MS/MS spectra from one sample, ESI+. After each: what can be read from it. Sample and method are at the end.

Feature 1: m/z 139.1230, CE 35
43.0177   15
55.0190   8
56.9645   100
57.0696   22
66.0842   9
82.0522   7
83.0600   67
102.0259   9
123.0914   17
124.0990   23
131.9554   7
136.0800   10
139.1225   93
Tentative composition C8H15N2+. Another ion of the same compound would help confirm this. Confidence 0.89. The spectrum may be mixed. RT 719 s.
Peak assignments: 57.0696 = C4H9+ loss of C4H6N2 | 83.0600 = C4H7N2+ loss of C4H8 | 123.0914 = C7H11N2+ loss of CH4 | 139.1225 = C8H15N2+ precursor

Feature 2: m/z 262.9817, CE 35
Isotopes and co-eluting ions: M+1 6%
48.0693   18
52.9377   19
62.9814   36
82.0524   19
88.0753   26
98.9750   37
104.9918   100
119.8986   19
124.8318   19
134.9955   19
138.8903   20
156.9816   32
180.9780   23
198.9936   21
Likely inorganic or metal-containing ion. A better scan would help confirm this. Confidence 0.78. RT 720 s.

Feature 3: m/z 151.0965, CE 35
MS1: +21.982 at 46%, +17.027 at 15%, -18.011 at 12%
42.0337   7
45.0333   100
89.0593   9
Likely Triethylene glycol, OCCOCCOCCO (C6H14O4, [M+H]+). Likely class: Organooxygen compounds. Confidence 0.77. RT 810 s.
Peak assignments: 45.0333 = C2H5O+ | 89.0593 = C4H9O2+ loss of C2H6O2
Ranked candidates for C6H14O4 [M+H]+: Triethylene glycol, OCCOCCOCCO (77%) | other (23%)

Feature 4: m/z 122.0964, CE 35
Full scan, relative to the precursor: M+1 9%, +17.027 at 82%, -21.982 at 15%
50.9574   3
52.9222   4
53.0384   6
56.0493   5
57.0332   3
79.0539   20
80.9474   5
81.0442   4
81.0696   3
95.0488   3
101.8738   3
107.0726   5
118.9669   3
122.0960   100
Ion C8H12N+, likely [M+H]+ of C8H11N; structure open. Likely class: Pyridines and derivatives. A better scan would help confirm this. Confidence 0.92. RT 816 s.
Peak assignments: 53.0384 = C4H5+ loss of C4H7N | 56.0493 = C3H6N+ loss of C5H6 | 79.0539 = C6H7+ loss of C2H5N | 81.0696 = C6H9+ loss of C2H3N | 107.0726 = C7H9N+• | 122.0960 = C8H12N+ precursor
Ranked candidates for C8H11N [M+H]+: 2,4,6-Trimethylpyridine, Cc1cc(C)nc(C)c1 (46%) | 2,3,6-trimethylpyridine, Cc1ccc(C)c(C)n1 (6%) | other (48%)

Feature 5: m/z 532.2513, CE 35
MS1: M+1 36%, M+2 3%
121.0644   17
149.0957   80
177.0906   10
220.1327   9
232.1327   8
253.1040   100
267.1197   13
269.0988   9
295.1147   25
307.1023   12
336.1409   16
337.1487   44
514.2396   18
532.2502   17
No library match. Formula candidates: C26H39NNaO9+ (100% of fragment height). Top candidate: [M+Na]+ of C26H39NO9. Assuming C26H39NNaO9+: fragment formulas: 514.2396 C26H37NNaO8+, 337.1487 C14H25O9+, 336.1409 C15H23NNaO6+, 295.1147 C13H20NaO6+, 269.0988 C11H18NaO6+, 267.1197 C12H20NaO5+, 253.1040 C11H18NaO5+, 232.1327 C14H18NO2+, 220.1327 C13H18NO2+, 177.0906 C11H13O2+, 149.0957 C10H13O+, 121.0644 C8H9O+. Losses from the precursor: H2O to 514.2396. RT 821 s.

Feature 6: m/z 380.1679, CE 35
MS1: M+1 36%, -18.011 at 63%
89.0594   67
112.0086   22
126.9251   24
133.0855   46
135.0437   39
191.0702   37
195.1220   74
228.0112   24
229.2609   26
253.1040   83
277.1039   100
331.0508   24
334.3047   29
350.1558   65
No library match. Formula candidates: C17H27NNaO7+ (64% of fragment height). Losses from the precursor: CH2O to 350.1558. Small ions: 133.0855 C6H13O3+, 89.0594 C4H9O2+. Often a marker: 133.0855 (polyethylene glycol unit), 89.0594 (polyethylene glycol unit); isomers are possible. RT 824 s.

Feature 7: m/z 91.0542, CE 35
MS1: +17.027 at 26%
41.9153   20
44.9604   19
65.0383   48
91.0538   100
Tentative composition C7H7+. Confidence 0.84. RT 858 s.
Peak assignments: 65.0383 = C5H5+ loss of C2H2 | 91.0538 = C7H7+ precursor

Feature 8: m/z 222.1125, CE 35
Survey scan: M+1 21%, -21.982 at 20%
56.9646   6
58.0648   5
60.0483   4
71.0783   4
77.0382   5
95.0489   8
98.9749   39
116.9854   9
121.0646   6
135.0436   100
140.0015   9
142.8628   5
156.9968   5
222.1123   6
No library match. No confident formula. Small ions: 121.0646 C8H9O+, 95.0489 C6H7O+. RT 891 s.

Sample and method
Sample origin: Homo sapiens
MS platform: Thermo Orbitrap Fusion Lumos Tribrid
Clinical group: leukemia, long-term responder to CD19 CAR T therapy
Treatment: CD19 CAR T cell therapy
Time: day 28 after CAR T infusion
Method: HILIC positive
Material: bone marrow serum
Sample metadata: sample source: Bone marrow serum
Title: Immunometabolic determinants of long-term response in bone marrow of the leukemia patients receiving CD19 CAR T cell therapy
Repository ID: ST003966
